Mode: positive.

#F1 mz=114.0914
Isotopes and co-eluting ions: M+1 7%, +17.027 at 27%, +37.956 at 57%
[70.066,1000] = C4H8N+ loss of C2H4O / [81.071,204] / [88.076,257] = C4H10NO+ loss of C2H2 / [98.097,384]
ID: Ion C6H12NO+, likely [M+H]+ of C6H11NO; structure open. (p = 0.82). Elutes at 568 s. CE 35.
Candidates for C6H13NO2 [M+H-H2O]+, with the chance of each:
  4-(2-Hydroxyethyl)morpholine, OCCN1CCOCC1: 0.10
  something else: 0.90

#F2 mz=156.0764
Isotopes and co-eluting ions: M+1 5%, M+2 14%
[83.061,51] = C4H7N2+ (piece *Cc1c[nH]cn1) / [95.061,62] = C5H7N2+ loss of CH3NO2 / [110.071,1000] = C5H8N3+ histidine immonium / [156.077,230] = precursor
ID: [M+H]+ of C6H9N3O2, probably histidine, NC(Cc1c[nH]cn1)C(=O)O. (p = 0.89). Elutes at 615 s. CE 35.
Candidates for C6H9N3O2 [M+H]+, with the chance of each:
  histidine, NC(Cc1c[nH]cn1)C(=O)O: 0.89
  something else: 0.11

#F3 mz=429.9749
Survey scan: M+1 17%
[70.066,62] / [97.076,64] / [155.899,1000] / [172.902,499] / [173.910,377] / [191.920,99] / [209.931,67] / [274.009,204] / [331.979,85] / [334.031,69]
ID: Fragments with one fitting formula: 97.076 C5H9N2+, 70.066 C4H8N+. Formula: undetermined. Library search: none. Elutes at 592 s. CE 35.

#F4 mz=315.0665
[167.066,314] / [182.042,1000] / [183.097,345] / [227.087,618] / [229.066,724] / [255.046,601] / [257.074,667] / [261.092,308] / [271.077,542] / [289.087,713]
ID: Precursor loses CO2 to 271.077, C2H4O2 to 255.046, C3H2O3 to 229.066. Formula: undetermined. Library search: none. The spectrum may be mixed. Elutes at 598 s. CE 35.

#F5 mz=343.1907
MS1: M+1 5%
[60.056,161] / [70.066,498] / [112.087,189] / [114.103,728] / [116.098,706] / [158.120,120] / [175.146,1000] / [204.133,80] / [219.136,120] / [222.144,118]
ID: Fragments with one fitting formula: 70.066 C4H8N+. Formula: undetermined. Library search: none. Elutes at 571 s. CE 35.

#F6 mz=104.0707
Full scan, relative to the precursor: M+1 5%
[57.034,228] = C3H5O+ loss of CH5NO / [58.066,131] = C3H8N+ loss of CH2O2 / [61.013,73] / [71.929,75] / [86.060,1000] = C4H8NO+ loss of H2O / [87.064,140] / [104.071,899] = precursor
ID: [M+H]+ of C4H9NO2; best candidate, uncertain: 3-aminoisobutanoic acid, CC(CN)C(=O)O. (p = 0.62). Elutes at 632 s. CE 35.
Candidates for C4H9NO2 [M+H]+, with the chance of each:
  3-aminoisobutanoic acid, CC(CN)C(=O)O: 0.62
  something else: 0.38

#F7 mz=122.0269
[56.050,64] = C3H6N+ loss of H2O2S / [58.996,260] = C2H3S+ loss of CH5NO2 / [70.891,71] / [76.022,1000] = C2H6NS+ loss of CH2O2 / [86.990,202] = C3H3OS+ loss of H2O + NH3 / [104.071,190] / [105.001,373] = C3H5O2S+ loss of NH3
ID: [M+H]+ of C3H7NO2S; best candidate, uncertain: Cysteine, NC(CS)C(=O)O. (p = 0.57). Elutes at 574 s. CE 35.
Candidates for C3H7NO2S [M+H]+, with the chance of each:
  Cysteine, NC(CS)C(=O)O: 0.57
  something else: 0.43

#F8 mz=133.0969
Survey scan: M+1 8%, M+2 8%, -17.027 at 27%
[70.066,1000] = C4H8N+ loss of CH5NO2 / [115.087,112] = C5H11N2O+ loss of H2O / [116.071,851] = C5H10NO2+ loss of NH3 / [133.097,48] = precursor
ID: [M+H]+ of C5H12N2O2, probably Ornithine, NCCCC(N)C(=O)O. (p = 0.83). Elutes at 648 s. CE 35.
Candidates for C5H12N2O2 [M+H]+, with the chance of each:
  Ornithine, NCCCC(N)C(=O)O: 0.83
  something else: 0.17

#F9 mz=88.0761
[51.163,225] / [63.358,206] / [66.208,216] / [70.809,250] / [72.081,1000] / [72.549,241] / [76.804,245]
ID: Ion formula C4H10NO+; adduct and structure open. This scan alone may not settle the call. Much of the strong signal is not assigned to this ion. Elutes at 608 s. CE 35.

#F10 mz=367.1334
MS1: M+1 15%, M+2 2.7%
[88.040,47] = C3H6NO2+ / [114.055,111] = C5H8NO2+ / [132.065,866] = C5H10NO3+ / [160.060,1000] = C6H10NO4+
ID: [M+H]+ of C13H22N2O10; best candidate, uncertain: O=C(O)CN(CCN(CC(=O)O)CC(=O)OCC(O)CO)CC(=O)O. (p = 0.55). Elutes at 622 s. CE 35.
Candidates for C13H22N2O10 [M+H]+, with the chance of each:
  O=C(O)CN(CCN(CC(=O)O)CC(=O)OCC(O)CO)CC(=O)O: 0.55
  O=C(O)CN(CCOCOCCN(CC(=O)O)CC(=O)O)CC(=O)O (in silico): 0.05
  something else: 0.40

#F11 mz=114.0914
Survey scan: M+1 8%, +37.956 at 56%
[70.066,1000] = C4H8N+ loss of C2H4O / [79.104,196] / [81.070,242] / [88.076,542] = C4H10NO+ loss of C2H2 / [98.097,449]
ID: Ion C6H12NO+, likely [M+H]+ of C6H11NO; structure open. (p = 0.82). Elutes at 612 s. CE 35.
Candidates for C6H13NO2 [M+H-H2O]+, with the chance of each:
  4-(2-Hydroxyethyl)morpholine, OCCN1CCOCC1: 0.10
  something else: 0.90

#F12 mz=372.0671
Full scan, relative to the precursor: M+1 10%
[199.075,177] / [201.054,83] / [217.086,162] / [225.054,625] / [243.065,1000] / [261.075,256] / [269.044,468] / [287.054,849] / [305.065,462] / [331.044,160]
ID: Probably not a sample metabolite as such: calcium adduct ion, CaC12H18N3O8+. (p = 0.75). Elutes at 589 s. CE 35.

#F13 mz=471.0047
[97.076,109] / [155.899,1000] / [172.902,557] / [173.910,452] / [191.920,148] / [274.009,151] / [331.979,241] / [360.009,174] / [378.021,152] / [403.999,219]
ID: Fragments with one fitting formula: 97.076 C5H9N2+. Formula: undetermined. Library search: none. Elutes at 586 s. CE 35.

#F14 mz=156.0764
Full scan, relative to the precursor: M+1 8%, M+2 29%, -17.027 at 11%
[66.882,51] / [74.874,41] / [83.061,56] = C4H7N2+ loss of C2H3NO2 / [110.071,1000] = C5H8N3+ loss of CH2O2 / [156.076,243] = precursor
ID: Ion C6H10N3O2+, likely [M+H]+ of C6H9N3O2; structure open. (p = 0.77). Elutes at 639 s. CE 35.
Candidates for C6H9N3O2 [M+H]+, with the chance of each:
  histidine, NC(Cc1c[nH]cn1)C(=O)O: 0.32
  3-Imidazolyl-alanine, NC(Cc1ncc[nH]1)C(=O)O: 0.03
  something else: 0.65

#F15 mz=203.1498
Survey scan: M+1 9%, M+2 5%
[70.066,339] = C4H8N+ loss of C4H11N3O2 / [71.061,86] = C3H7N2+ loss of C5H12N2O2 / [88.087,351] = C3H10N3+ loss of C5H9NO2 / [115.086,56] = C5H11N2O+ loss of C3H8N2O / [116.071,564] = C5H10NO2+ loss of C3H9N3 / [133.098,53] = C5H13N2O2+ loss of C3H6N2 / [158.093,109] = C6H12N3O2+ loss of C2H7N / [158.128,362] = C7H16N3O+ loss of CH3NO / [172.108,53] = C7H14N3O2+ loss of CH5N / [203.150,1000] = precursor
ID: [M+H]+ of C8H18N4O2; best candidate, uncertain: Symmetric dimethylarginine, CN=C(NC)NCCCC(N)C(=O)O. (p = 0.53). Elutes at 618 s. CE 35.
Candidates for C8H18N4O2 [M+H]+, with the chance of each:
  Symmetric dimethylarginine, CN=C(NC)NCCCC(N)C(=O)O: 0.53
  N,N-dimethylarginine, [H]N=C(NCCCC(N)C(=O)O)N(C)C: 0.12
  something else: 0.35

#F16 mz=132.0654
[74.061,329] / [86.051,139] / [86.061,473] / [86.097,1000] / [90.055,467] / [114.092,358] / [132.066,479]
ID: Ion C5H10NO3+, likely [M+H]+ of C5H9NO3; structure open. The spectrum may be mixed. Elutes at 568 s. CE 35.

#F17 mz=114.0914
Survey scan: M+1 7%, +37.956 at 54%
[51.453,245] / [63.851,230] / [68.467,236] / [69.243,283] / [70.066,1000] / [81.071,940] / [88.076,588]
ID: Ion C6H12NO+, likely [M+H]+ of C6H11NO; structure open. Elutes at 635 s. CE 35.

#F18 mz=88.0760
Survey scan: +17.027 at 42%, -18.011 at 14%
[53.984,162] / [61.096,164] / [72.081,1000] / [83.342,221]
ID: Ion formula C4H10NO+; adduct and structure open. This scan alone may not settle the call. Elutes at 580 s. CE 35.

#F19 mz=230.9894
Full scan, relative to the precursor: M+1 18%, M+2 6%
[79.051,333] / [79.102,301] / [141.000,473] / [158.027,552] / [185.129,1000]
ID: Ion formula C6H8KO7+; adduct and structure open. Another ion of the same compound would help confirm this. Much of the strong signal is not assigned to this ion. Elutes at 645 s. CE 35.

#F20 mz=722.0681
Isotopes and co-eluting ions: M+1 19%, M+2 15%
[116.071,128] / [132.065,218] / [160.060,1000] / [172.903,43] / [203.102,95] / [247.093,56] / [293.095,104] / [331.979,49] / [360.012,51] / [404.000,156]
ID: Fragments with one fitting formula: 132.065 C5H10NO3+, 116.071 C5H10NO2+. Formula: undetermined. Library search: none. Elutes at 595 s. CE 35.

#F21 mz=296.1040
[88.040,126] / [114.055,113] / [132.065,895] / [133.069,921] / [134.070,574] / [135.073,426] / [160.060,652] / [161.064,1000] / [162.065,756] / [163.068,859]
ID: Fragments with one fitting formula: 132.065 C5H10NO3+, 88.040 C3H6NO2+. Formula: undetermined. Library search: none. Elutes at 589 s. CE 35.

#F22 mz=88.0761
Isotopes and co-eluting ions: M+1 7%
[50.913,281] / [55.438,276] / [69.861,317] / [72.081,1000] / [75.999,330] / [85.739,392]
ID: Tentative composition C4H10NO+. Much of the strong signal is not assigned to this ion. Elutes at 632 s. CE 35.

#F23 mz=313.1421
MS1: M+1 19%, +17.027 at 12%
[91.055,1000] = C7H7+ / [149.023,464] = C8H5O3+ loss of C11H16O
ID: [M+H]+ of C19H20O4; probably Benzyl butyl phthalate, CCCCOC(=O)c1ccccc1C(=O)OCc1ccccc1 or a near isomer. (p = 0.86). Elutes at 629 s. CE 35.
Candidates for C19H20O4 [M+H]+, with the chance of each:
  Benzyl butyl phthalate, CCCCOC(=O)c1ccccc1C(=O)OCc1ccccc1: 0.86
  something else: 0.14

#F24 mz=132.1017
[86.061,205] = C4H8NO+ loss of C2H6O / [86.097,1000] = C5H12N+ loss of CH2O2 / [90.055,172] = C3H8NO2+ loss of C3H6 / [92.940,130]
ID: Ion C6H14NO2+, likely [M+H]+ of C6H13NO2; structure open. Likely class: Carboxylic acids and derivatives. (p = 0.86) The spectrum may be mixed. Elutes at 611 s. CE 35.
Candidates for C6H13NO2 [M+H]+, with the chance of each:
  2-(propylamino)propanoic acid, CCCNC(C)C(=O)O: 0.11
  Leucine, CC(C)CC(N)C(=O)O: 0.06
  Isoleucine, CCC(C)C(N)C(=O)O: 0.04
  something else: 0.79

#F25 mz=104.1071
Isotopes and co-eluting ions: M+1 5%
[58.066,9] = C3H8N+ dimethyliminium / [60.081,86] = C3H10N+ protonated trimethylamine / [86.060,5] / [104.107,1000] = precursor
ID: [M]+ of C5H14NO, probably Choline, C[N+](C)(C)CCO. (p = 0.89). Elutes at 583 s. CE 35.
Candidates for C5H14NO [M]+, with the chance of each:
  Choline, C[N+](C)(C)CCO: 0.89
  something else: 0.11

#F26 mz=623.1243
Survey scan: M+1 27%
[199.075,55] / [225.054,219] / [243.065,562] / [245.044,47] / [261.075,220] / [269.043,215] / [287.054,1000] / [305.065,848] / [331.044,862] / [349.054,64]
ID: Tentative formulas, best first: C27H27O17+, score 0.37. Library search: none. Elutes at 589 s. CE 35.

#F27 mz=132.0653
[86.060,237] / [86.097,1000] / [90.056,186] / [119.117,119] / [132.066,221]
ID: Ion C5H10NO3+, likely [M+H]+ of C5H9NO3; structure open. Much of the strong signal is not assigned to this ion. The spectrum may be mixed. Elutes at 619 s. CE 35.

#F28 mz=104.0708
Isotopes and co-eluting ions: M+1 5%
[51.926,44] / [57.034,184] = C3H5O+ loss of CH5NO / [58.066,163] = C3H8N+ loss of CH2O2 / [60.081,612] = C3H10N+ loss of CO2 / [86.060,1000] = C4H8NO+ loss of H2O / [104.071,871] = precursor
ID: [M+H]+ of C4H9NO2, probably 3-aminoisobutanoic acid, CC(CN)C(=O)O. (p = 0.73). Elutes at 608 s. CE 35.
Candidates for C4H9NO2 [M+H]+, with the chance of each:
  3-aminoisobutanoic acid, CC(CN)C(=O)O: 0.73
  something else: 0.27

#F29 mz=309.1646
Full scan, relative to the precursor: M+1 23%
[84.081,1000] = C5H10N+ / [85.029,104] = C4H5O2+ / [86.097,69] = C5H12N+ / [128.070,988] = C6H10NO2+ loss of C6H15NO5 / [130.086,323] = C6H12NO2+ loss of C6H13NO5 / [147.112,226] = C6H15N2O2+ loss of C6H10O5 / [172.096,164] = C8H14NO3+ loss of C4H11NO4 / [212.128,325] = C11H18NO3+ loss of CH7NO4 / [225.123,66] = C11H17N2O3+ loss of CH8O4 / [256.117,230] = C12H18NO5+ loss of 2 H2O + NH3
ID: [M+H]+ of C12H24N2O7; best candidate, uncertain: fructosyl-lysine, NC(CCCCNCC(=O)C(O)C(O)C(O)CO)C(=O)O. (p = 0.52). Elutes at 564 s. CE 35.
Candidates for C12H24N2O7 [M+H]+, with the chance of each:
  fructosyl-lysine, NC(CCCCNCC(=O)C(O)C(O)C(O)CO)C(=O)O: 0.52
  NC(CCCCNC(C=O)C(O)C(O)C(O)CO)C(=O)O: 0.09
  NC(CCCCNC1OC(CO)C(O)C(O)C1O)C(=O)O: 0.07
  NC(CCCCNC1(CO)OC(CO)C(O)C1O)C(=O)O: 0.03
  Glucoselysine, NC(CCCCNC1C(O)OC(CO)C(O)C1O)C(=O)O: 0.03
  something else: 0.26

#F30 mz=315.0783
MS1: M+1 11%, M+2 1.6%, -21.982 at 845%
[182.042,224] = C6H9NNaO4+ loss of C4H7NO4 / [227.087,37] / [229.067,52] / [239.063,32] = C8H12N2NaO5+ loss of C2H4O3 / [243.082,26] / [255.045,42] = C9H12NaO7+ loss of CH4N2O / [257.074,122] = C8H14N2NaO6+ loss of C2H2O2 / [271.075,30] / [289.087,39] / [315.079,1000] = precursor
ID: [M+Na]+ of C10H16N2O8, probably EDTA, O=C(O)CN(CCN(CC(=O)O)CC(=O)O)CC(=O)O. (p = 0.86). Elutes at 602 s. CE 35.
Candidates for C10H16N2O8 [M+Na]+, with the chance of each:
  EDTA, O=C(O)CN(CCN(CC(=O)O)CC(=O)O)CC(=O)O: 0.86
  something else: 0.14

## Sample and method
Sample origin: Mus musculus
Instrument: Thermo Q Exactive Orbitrap
Sample: time: embryonic day 18; treatment: 13C-glucose infusion of dam for 3 hours; genotype: Akita diabetic dam; health: diabetic pregnancy (hyperglycemic); material: maternal serum; chromatography: HILIC; SeQuant ZIC-HILIC (150 x 2.1mm,5um)
Dataset: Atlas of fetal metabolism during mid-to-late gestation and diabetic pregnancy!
